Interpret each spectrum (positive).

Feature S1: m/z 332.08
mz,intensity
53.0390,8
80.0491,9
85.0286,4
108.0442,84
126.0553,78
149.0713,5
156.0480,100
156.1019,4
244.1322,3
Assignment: Low-mass fragments fit 126.0553 C6H8NO2+, 108.0442 C6H6NO+, 80.0491 C5H6N+, 53.0390 C4H5+. It comes off at 482 s.

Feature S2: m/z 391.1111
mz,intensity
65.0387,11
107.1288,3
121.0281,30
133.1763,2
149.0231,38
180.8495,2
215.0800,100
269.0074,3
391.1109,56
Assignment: Low-mass fragments fit 121.0281 C7H5O2+, 65.0387 C5H5+. It comes off at 511 s.

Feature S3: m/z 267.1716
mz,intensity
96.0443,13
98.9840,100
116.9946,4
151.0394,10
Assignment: Low-mass fragments fit 96.0443 C5H6NO+. It comes off at 485 s.

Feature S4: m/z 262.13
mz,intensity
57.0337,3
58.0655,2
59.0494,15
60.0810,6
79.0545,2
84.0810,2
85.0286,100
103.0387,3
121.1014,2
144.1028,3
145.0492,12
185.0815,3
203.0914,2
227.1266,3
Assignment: Low-mass fragments fit 145.0492 C6H9O4+, 85.0286 C4H5O2+, 60.0810 C3H10N+, 59.0494 C3H7O+. Possible markers: 85.0286 (the acylcarnitine marker). It comes off at 549 s.

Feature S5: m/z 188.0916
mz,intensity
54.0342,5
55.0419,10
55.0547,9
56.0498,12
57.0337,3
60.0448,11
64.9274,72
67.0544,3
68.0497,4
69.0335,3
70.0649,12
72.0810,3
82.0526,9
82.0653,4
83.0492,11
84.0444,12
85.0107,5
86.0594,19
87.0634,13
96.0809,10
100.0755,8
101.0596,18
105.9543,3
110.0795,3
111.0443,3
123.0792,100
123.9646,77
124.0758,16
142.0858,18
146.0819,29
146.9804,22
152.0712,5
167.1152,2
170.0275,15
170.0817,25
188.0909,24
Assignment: Low-mass fragments fit 124.0758 C7H10NO+, 101.0596 C5H9O2+, 100.0755 C5H10NO+, 96.0809 C6H10N+, 84.0444 C4H6NO+, 83.0492 C5H7O+, 70.0649 C4H8N+, 60.0448 C2H6NO+, 56.0498 C3H6N+, 55.0547 C4H7+. It comes off at 498 s.

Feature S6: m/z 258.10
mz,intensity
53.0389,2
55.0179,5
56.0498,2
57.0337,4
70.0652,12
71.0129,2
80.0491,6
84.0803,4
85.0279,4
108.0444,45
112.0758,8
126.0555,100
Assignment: Low-mass fragments fit 112.0758 C6H10NO+, 108.0444 C6H6NO+, 80.0491 C5H6N+, 70.0652 C4H8N+, 55.0179 C3H3O+. It comes off at 478 s.

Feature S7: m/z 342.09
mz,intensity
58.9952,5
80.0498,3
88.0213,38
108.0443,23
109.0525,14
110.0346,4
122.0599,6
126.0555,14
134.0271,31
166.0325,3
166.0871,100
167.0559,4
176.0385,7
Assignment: Low-mass fragments fit 122.0599 C7H8NO+, 108.0443 C6H6NO+. It comes off at 478 s.

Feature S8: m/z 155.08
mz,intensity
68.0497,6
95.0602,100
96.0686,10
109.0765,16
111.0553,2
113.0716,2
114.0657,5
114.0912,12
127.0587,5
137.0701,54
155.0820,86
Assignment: Low-mass fragments fit 109.0765 C6H9N2+, 95.0602 C5H7N2+, 68.0497 C4H6N+. It comes off at 496 s.

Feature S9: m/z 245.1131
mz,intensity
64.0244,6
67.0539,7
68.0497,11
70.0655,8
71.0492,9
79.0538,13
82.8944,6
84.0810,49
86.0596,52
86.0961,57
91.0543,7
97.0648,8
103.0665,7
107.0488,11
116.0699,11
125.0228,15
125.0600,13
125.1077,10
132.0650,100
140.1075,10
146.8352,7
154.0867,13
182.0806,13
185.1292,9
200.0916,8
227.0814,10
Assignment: Low-mass fragments fit 154.0867 C8H12NO2+, 140.1075 C8H14NO+, 125.1077 C7H13N2+, 125.0600 C7H9O2+, 107.0488 C7H7O+, 97.0648 C6H9O+, 91.0543 C7H7+, 86.0961 C5H12N+, 86.0596 C4H8NO+, 84.0810 C5H10N+, 79.0538 C6H7+, 71.0492 C4H7O+, 70.0655 C4H8N+, 68.0497 C4H6N+, 67.0539 C5H7+. Possible markers: 86.0961 (leucine or isoleucine immonium), 84.0810 (lysine or pipecolate immonium). It comes off at 507 s.

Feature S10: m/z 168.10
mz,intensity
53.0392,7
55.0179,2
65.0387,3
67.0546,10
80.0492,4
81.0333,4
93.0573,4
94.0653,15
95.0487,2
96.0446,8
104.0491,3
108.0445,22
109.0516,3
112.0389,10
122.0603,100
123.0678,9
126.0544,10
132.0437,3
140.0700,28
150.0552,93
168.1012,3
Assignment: Low-mass fragments fit 122.0603 C7H8NO+, 112.0389 C5H6NO2+, 108.0445 C6H6NO+, 96.0446 C5H6NO+, 94.0653 C6H8N+. It comes off at 517 s.

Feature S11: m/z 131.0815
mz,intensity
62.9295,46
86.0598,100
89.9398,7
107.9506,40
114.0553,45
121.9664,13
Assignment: Low-mass fragments fit 114.0553 C5H8NO2+, 86.0598 C4H8NO+. It comes off at 504 s.

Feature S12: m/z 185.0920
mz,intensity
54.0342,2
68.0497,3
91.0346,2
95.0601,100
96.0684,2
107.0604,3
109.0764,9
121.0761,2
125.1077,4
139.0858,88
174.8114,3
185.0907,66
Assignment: Low-mass fragments fit 109.0764 C6H9N2+, 95.0601 C5H7N2+. It comes off at 550 s.

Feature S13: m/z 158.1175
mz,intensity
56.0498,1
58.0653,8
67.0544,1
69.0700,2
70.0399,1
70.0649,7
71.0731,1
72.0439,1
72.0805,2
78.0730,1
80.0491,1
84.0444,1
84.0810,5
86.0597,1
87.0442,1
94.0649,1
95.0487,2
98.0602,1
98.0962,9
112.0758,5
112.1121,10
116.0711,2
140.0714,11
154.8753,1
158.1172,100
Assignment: Low-mass fragments fit 112.1121 C7H14N+, 112.0758 C6H10NO+, 98.0962 C6H12N+, 98.0602 C5H8NO+, 87.0442 C4H7O2+, 86.0597 C4H8NO+, 84.0810 C5H10N+, 84.0444 C4H6NO+, 72.0805 C4H10N+, 72.0439 C3H6NO+, 70.0649 C4H8N+, 69.0700 C5H9+, 67.0544 C5H7+, 58.0653 C3H8N+, 56.0498 C3H6N+. Possible markers: 84.0810 (lysine or pipecolate immonium), 70.0649 (proline immonium). It comes off at 522 s.

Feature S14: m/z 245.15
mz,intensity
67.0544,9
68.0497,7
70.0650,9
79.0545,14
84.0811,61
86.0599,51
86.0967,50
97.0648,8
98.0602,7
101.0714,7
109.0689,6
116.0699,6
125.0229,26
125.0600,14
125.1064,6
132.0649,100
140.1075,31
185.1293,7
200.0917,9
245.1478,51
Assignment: Low-mass fragments fit 125.0600 C7H9O2+, 101.0714 C4H9N2O+, 98.0602 C5H8NO+, 97.0648 C6H9O+, 86.0967 C5H12N+, 86.0599 C4H8NO+, 84.0811 C5H10N+, 79.0545 C6H7+, 70.0650 C4H8N+, 68.0497 C4H6N+, 67.0544 C5H7+. Possible markers: 86.0967 (leucine or isoleucine immonium), 84.0811 (lysine or pipecolate immonium). It comes off at 512 s.

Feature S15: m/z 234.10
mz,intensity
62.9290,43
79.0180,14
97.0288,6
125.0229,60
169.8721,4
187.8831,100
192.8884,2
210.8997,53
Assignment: Low-mass fragments fit 97.0288 C5H5O2+. It comes off at 545 s.

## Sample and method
Sample origin: Homo sapiens
Mass spectrometer: Q Exactive
Sample metadata: method: pHILIC, Q Exactive, positive mode MS/MS; smoking: ExSmoker; material: urine; clinical group: resistant hypertension patients; extract: chloroform/methanol/water (1:3:1)
Dataset: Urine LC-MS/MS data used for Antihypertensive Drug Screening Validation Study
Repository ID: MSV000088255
